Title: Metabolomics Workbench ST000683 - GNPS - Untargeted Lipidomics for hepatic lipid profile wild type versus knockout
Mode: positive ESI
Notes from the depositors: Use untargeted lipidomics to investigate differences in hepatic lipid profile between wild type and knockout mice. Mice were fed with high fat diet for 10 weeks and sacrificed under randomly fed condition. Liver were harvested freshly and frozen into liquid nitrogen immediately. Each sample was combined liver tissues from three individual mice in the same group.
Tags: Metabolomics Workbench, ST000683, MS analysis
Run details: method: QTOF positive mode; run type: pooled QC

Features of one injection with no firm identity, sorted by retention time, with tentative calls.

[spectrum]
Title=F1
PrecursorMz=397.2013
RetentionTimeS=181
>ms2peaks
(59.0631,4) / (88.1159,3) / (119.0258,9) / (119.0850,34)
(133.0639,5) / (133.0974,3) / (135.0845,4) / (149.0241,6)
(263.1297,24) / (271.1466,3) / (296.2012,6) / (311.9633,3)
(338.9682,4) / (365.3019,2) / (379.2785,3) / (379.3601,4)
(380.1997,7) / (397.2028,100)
Peaks explained: 149.0241 C8H5O3+, 133.0639 C9H9O+, 119.0850 C9H11+. Best ion formula, uncertain: C24H29O5+.

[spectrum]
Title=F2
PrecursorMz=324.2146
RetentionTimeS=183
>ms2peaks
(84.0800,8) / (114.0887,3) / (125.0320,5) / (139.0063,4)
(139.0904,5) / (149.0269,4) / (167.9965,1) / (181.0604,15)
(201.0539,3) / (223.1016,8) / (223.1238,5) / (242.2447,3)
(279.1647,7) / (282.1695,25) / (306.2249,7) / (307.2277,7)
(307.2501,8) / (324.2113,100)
Mass differences fit C3H6 to 282.1695. Fragments with one fitting formula: 84.0800 C5H10N+. No confident formula. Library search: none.

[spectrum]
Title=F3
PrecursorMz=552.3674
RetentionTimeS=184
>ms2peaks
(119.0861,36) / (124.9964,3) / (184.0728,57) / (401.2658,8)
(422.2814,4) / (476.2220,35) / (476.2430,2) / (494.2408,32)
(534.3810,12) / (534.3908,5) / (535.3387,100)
Fragments with one fitting formula: 119.0861 C9H11+. Formula candidates: C27H55NO8P+ 0.44. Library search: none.

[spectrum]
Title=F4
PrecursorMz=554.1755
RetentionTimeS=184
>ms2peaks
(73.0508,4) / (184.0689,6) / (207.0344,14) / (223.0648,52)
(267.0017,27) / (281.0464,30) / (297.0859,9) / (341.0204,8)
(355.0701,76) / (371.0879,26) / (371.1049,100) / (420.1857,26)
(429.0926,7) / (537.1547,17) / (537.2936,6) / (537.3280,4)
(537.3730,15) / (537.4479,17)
Reads as siloxane background ion.

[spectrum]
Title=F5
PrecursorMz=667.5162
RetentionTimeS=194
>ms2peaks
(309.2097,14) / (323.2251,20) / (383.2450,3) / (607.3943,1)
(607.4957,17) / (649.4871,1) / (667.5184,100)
Mass differences fit C2H4O2 to 607.4957. Formula candidates: C36H75O8S+ 0.22. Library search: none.

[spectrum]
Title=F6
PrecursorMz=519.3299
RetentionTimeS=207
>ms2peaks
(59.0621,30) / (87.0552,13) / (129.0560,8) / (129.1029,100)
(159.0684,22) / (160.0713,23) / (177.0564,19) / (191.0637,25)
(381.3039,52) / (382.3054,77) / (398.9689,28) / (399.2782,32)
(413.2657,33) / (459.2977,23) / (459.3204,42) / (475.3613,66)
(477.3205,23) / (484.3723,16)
Mass differences fit C2H2O to 477.3205. Fragments with one fitting formula: 129.1029 C6H13N2O+, 87.0552 C3H7N2O+. No confident formula. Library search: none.

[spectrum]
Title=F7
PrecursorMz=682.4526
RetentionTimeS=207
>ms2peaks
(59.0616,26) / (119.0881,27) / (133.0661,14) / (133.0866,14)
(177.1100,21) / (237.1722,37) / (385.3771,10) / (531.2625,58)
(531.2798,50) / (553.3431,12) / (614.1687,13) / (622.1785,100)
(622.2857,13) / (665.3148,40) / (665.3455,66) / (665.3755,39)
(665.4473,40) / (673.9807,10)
Fragments with one fitting formula: 133.0866 C6H13O3+. No confident formula. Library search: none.

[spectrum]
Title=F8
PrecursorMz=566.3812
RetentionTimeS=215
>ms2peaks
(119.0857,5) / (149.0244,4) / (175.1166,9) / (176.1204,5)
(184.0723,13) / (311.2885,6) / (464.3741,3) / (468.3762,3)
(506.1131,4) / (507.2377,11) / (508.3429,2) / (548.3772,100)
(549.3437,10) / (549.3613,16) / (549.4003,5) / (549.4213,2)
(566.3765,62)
Fragments with one fitting formula: 119.0857 C9H11+. Formula candidates: C35H52NO5+ 0.08. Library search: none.

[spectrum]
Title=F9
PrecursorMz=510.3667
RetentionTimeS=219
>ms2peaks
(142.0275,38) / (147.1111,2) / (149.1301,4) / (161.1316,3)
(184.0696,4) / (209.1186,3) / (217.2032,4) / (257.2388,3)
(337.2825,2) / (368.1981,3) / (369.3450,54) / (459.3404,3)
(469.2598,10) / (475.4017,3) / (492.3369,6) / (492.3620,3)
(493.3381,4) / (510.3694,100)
Best ion formula, uncertain: C29H53NO4P+. A better scan would help confirm this.

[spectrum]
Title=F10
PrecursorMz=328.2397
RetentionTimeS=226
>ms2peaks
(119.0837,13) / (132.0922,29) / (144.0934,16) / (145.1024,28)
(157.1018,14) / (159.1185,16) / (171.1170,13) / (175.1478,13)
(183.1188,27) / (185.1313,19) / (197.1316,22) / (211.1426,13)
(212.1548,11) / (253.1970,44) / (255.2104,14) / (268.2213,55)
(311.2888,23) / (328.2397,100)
Fragments with one fitting formula: 171.1170 C13H15+, 157.1018 C12H13+. No confident formula. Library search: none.

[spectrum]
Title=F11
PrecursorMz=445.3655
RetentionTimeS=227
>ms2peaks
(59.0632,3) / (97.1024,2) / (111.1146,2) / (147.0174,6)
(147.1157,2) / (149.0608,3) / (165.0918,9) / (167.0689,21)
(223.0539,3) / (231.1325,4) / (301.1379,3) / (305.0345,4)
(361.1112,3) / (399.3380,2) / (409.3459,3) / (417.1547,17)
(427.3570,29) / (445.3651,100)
Mass differences fit H2O to 427.3570. Peaks explained: 427.3570 C29H47O2+, 409.3459 C29H45O+, 165.0918 C10H13O2+, 149.0608 C9H9O2+. Best ion formula, uncertain: C29H49O3+.

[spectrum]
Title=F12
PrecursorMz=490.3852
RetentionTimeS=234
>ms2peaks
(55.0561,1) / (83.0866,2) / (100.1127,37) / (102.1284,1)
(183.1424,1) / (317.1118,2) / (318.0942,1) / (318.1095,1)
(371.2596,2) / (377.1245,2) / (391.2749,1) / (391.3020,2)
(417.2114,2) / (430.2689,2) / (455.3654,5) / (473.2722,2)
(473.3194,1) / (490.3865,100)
Best ion formula, uncertain: C30H52NO4+. Class: Steroids and steroid derivatives. A better scan would help confirm this.

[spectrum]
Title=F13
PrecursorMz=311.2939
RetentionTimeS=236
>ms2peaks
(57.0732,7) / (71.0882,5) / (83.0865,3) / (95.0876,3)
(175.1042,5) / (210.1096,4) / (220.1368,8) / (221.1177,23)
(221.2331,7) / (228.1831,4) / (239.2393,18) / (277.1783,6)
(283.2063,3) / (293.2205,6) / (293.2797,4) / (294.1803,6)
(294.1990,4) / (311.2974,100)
Fragments with one fitting formula: 83.0865 C6H11+. No confident formula. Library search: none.

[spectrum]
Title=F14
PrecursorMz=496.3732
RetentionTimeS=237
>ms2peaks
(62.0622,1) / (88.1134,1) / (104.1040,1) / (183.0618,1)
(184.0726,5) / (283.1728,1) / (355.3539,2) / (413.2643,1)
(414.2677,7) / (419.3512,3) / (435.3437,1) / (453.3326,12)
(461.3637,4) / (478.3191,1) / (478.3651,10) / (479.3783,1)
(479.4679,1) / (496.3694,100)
Mass differences fit H2O to 478.3651, C2H8NO4P to 355.3539. No confident formula. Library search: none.

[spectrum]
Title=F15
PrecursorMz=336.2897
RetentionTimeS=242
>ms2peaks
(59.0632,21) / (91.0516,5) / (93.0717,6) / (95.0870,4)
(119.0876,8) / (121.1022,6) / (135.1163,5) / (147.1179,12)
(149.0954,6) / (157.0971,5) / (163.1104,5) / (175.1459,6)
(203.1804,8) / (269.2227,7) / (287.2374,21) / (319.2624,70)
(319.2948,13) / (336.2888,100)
Mass differences fit NH3 to 319.2624. Formula candidates: C21H38NO2+ 0.86. Under C21H38NO2+: fragment formulas: 319.2624 C21H35O2+, 287.2374 C20H31O+, 203.1804 C15H23+, 147.1179 C11H15+. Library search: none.

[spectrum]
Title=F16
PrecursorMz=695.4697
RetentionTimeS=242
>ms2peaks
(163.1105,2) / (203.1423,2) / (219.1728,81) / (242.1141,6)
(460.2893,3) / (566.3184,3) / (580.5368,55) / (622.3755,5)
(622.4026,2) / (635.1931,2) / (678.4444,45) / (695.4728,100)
Mass differences fit NH3 to 678.4444. Assigned ions: 678.4444 C40H60N3O6+, 242.1141 C10H16N3O4+. Best ion formula, uncertain: C40H63N4O6+.

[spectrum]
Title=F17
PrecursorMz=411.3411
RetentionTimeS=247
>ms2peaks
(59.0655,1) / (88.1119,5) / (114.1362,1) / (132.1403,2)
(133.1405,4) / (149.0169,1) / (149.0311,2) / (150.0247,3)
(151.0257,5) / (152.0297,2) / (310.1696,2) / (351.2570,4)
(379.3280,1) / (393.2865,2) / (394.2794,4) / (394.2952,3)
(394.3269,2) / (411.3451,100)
Fragments with one fitting formula: 88.1119 C5H14N+. No confident formula. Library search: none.

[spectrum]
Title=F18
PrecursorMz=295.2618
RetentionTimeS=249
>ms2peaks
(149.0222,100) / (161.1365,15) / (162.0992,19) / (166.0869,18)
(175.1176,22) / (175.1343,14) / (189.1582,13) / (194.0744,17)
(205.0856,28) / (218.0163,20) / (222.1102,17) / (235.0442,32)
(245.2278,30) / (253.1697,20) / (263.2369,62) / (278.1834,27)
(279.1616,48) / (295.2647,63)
Mass differences fit CH4O to 263.2369. Best ion formula, uncertain: C19H35O2+. A better scan would help confirm this.

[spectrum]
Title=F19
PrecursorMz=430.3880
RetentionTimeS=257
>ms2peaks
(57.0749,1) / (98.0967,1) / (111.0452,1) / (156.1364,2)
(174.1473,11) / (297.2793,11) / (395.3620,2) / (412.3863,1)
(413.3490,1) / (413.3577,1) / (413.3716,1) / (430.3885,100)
Fragments with one fitting formula: 111.0452 C6H7O2+, 98.0967 C6H12N+. No confident formula. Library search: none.

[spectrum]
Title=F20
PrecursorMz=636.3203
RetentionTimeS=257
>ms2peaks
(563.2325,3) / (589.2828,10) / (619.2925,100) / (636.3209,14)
Mass differences fit NH3 to 619.2925. Formula candidates: C38H46F3NO2P+ 0.11. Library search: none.

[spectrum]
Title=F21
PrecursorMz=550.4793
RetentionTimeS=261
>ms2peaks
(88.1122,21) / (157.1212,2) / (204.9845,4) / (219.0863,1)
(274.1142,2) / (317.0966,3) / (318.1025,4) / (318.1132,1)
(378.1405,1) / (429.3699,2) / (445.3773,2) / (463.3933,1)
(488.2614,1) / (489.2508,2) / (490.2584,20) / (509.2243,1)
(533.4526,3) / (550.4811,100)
Mass differences fit NH3 to 533.4526. Fragments with one fitting formula: 88.1122 C5H14N+. No confident formula. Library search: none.

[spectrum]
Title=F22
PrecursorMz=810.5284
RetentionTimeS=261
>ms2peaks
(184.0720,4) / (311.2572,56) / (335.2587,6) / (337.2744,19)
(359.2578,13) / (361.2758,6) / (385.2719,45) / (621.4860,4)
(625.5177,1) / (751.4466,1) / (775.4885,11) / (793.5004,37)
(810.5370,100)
Mass differences fit NH3 to 793.5004. No confident formula. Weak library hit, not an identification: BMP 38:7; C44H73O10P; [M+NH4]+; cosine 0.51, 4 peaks.

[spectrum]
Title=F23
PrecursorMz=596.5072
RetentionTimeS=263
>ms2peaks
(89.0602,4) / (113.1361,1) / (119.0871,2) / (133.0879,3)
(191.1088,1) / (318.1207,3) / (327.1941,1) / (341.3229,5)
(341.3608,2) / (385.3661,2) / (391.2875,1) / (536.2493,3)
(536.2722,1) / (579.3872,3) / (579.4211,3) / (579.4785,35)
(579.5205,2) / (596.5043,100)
Fragments with one fitting formula: 89.0602 C4H9O2+. Formula candidates: C36H70NO3S+ 0.10. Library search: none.

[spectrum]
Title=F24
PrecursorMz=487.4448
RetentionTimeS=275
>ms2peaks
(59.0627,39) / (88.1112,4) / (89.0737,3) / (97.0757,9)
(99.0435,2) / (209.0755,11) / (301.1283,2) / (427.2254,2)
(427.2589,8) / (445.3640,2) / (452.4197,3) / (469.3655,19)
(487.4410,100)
Fragments with one fitting formula: 97.0757 C5H9N2+, 88.1112 C5H14N+. No confident formula. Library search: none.

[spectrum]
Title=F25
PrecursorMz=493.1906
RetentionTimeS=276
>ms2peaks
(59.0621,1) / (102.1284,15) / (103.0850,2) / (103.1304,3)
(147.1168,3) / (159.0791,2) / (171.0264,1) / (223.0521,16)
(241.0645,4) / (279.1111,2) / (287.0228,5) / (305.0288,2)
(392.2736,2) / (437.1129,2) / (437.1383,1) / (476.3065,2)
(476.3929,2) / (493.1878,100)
Fragments with one fitting formula: 147.1168 C11H15+, 102.1284 C6H16N+. No confident formula. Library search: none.
